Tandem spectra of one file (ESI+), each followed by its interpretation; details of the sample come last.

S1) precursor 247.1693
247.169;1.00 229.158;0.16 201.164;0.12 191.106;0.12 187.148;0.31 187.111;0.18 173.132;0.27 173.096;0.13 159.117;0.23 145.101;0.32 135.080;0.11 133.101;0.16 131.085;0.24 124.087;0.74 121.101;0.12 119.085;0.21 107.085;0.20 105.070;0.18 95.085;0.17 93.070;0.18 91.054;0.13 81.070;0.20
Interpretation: Composition C16H23O2+; not identified further. (p = 1.00). It comes off at 10.2 min.
Assigned peaks: 81.070 C6H9+; 91.054 C7H7+; 93.070 C7H9+; 95.085 C7H11+; 105.070 C8H9+; 107.085 C8H11+; 119.085 C9H11+; 121.101 C9H13+; 131.085 C10H11+; 133.101 C10H13+; 135.080 C9H11O+; 145.101 C11H13+; 159.117 C12H15+ (C4H8O2 lost); 173.096 C12H13O+ (C4H10O lost); 173.132 C13H17+ (C3H6O2 lost); 187.111 C13H15O+ (C3H8O lost); 187.148 C14H19+ (C2H4O2 lost); 191.106 C12H15O2+ (C4H8 lost); 201.164 C15H21+ (CH2O2 lost); 229.158 C16H21O+ (H2O lost); 247.169 C16H23O2+ precursor

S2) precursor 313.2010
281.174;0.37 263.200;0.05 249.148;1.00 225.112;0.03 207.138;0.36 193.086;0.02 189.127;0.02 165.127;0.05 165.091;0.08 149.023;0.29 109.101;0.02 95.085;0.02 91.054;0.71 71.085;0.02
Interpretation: Likely formula C17H28O5 ([M+H]+, ion C17H29O5+). (p = 0.88). It comes off at 10.3 min.
Assigned peaks: 91.054 C7H7+; 149.023 C8H5O3+; 165.091 C10H13O2+; 165.127 C11H17O+; 207.138 C13H19O2+; 249.148 C15H21O3+ (C2H8O2 lost); 281.174 C16H25O4+ (CH4O lost)

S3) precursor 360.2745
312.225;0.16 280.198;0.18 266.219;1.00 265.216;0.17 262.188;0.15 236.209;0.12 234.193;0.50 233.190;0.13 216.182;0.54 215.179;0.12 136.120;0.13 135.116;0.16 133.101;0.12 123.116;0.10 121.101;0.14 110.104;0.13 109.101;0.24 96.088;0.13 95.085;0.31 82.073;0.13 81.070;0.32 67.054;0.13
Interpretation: Likely formula C19H34O5 ([M+NH4]+, ion C19H38NO5+). Some main peaks are unassigned, so the spectrum may be mixed. It comes off at 10.3 min.

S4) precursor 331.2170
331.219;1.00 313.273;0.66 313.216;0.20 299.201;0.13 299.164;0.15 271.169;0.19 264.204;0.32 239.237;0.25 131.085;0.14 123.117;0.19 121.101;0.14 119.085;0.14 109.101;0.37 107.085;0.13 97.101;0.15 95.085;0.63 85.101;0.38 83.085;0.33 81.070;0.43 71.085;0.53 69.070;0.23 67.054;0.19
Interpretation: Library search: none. Formula: undetermined. Low-mass fragments fit 131.085 C10H11+, 123.117 C9H15+, 121.101 C9H13+, 119.085 C9H11+, 109.101 C8H13+, 107.085 C8H11+, 97.101 C7H13+, 95.085 C7H11+, 85.101 C6H13+, 83.085 C6H11+, 81.070 C6H9+, 71.085 C5H11+, 69.070 C5H9+, 67.054 C5H7+. It comes off at 10.4 min.

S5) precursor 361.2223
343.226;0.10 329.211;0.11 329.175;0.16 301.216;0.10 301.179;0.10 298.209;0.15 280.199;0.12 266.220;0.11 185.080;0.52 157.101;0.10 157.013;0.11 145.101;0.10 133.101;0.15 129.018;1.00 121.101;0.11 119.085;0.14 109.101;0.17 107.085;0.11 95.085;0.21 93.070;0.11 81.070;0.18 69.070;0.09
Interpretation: Tentatively Tributyl citrate, CCCCOC(=O)CC(O)(CC(=O)OCCCC)C(=O)OCCCC (C18H32O7, [M+H]+). (p = 0.61). It comes off at 10.4 min.
Ranked candidates for C18H32O7 [M+H]+: 0.61 Tributyl citrate, CCCCOC(=O)CC(O)(CC(=O)OCCCC)C(=O)OCCCC; 0.39 not listed
Assigned peaks: 69.070 C5H9+; 81.070 C6H9+; 93.070 C7H9+; 95.085 C7H11+; 107.085 C8H11+; 109.101 C8H13+; 119.085 C9H11+; 121.101 C9H13+; 129.018 C5H5O4+; 133.101 C10H13+; 145.101 C11H13+; 157.013 C6H5O5+; 157.101 C12H13+; 185.080 C9H13O4+

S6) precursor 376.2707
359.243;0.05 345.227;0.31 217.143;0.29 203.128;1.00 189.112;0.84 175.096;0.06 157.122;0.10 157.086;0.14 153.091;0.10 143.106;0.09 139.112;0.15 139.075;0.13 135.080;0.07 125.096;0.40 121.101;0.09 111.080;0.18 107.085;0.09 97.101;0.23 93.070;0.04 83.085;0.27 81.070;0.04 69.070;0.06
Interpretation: Likely formula C19H34O6 ([M+NH4]+, ion C19H38NO6+). (p = 0.88). It comes off at 10.4 min.
Assigned peaks: 69.070 C5H9+; 81.070 C6H9+; 83.085 C6H11+; 93.070 C7H9+; 97.101 C7H13+; 107.085 C8H11+; 111.080 C7H11O+; 121.101 C9H13+; 125.096 C8H13O+; 135.080 C9H11O+; 139.075 C8H11O2+; 139.112 C9H15O+; 143.106 C8H15O2+; 153.091 C9H13O2+; 157.086 C8H13O3+; 157.122 C9H17O2+; 175.096 C8H15O4+; 189.112 C9H17O4+; 203.128 C10H19O4+; 217.143 C11H21O4+; 345.227 C18H33O6+ (CH5N lost); 359.243 C19H35O6+ (NH3 lost)

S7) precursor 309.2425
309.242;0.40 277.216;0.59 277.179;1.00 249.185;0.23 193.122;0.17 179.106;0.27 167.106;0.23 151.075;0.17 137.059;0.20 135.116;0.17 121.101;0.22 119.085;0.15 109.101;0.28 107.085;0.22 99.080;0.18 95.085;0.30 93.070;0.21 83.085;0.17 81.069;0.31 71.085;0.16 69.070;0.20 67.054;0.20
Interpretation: Composition C19H33O3+; not identified further. (p = 1.00). It comes off at 10.4 min.
Assigned peaks: 67.054 C5H7+; 69.070 C5H9+; 71.085 C5H11+; 81.069 C6H9+; 83.085 C6H11+; 93.070 C7H9+; 95.085 C7H11+; 99.080 C6H11O+; 107.085 C8H11+; 109.101 C8H13+; 119.085 C9H11+; 121.101 C9H13+; 135.116 C10H15+; 137.059 C8H9O2+; 151.075 C9H11O2+; 167.106 C10H15O2+; 179.106 C11H15O2+; 193.122 C12H17O2+; 249.185 C16H25O2+ (C3H8O lost); 277.216 C18H29O2+ (CH4O lost); 309.242 C19H33O3+ precursor

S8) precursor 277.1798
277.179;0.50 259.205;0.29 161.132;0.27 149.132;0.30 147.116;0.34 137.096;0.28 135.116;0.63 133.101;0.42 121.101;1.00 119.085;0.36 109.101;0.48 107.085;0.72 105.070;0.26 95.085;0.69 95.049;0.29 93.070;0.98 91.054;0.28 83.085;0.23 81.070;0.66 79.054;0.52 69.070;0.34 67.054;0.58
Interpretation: Composition C17H25O3+; not identified further. This scan alone may not settle the call. (p = 0.97). It comes off at 10.4 min.
Assigned peaks: 67.054 C5H7+; 69.070 C5H9+; 79.054 C6H7+; 81.070 C6H9+; 83.085 C6H11+; 91.054 C7H7+; 93.070 C7H9+; 95.049 C6H7O+; 95.085 C7H11+; 105.070 C8H9+; 107.085 C8H11+; 109.101 C8H13+; 119.085 C9H11+; 121.101 C9H13+; 133.101 C10H13+; 135.116 C10H15+; 137.096 C9H13O+; 147.116 C11H15+; 149.132 C11H17+; 161.132 C12H17+; 277.179 C17H25O3+ precursor

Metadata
MS platform: Orbitrap Fusion Lumos
Study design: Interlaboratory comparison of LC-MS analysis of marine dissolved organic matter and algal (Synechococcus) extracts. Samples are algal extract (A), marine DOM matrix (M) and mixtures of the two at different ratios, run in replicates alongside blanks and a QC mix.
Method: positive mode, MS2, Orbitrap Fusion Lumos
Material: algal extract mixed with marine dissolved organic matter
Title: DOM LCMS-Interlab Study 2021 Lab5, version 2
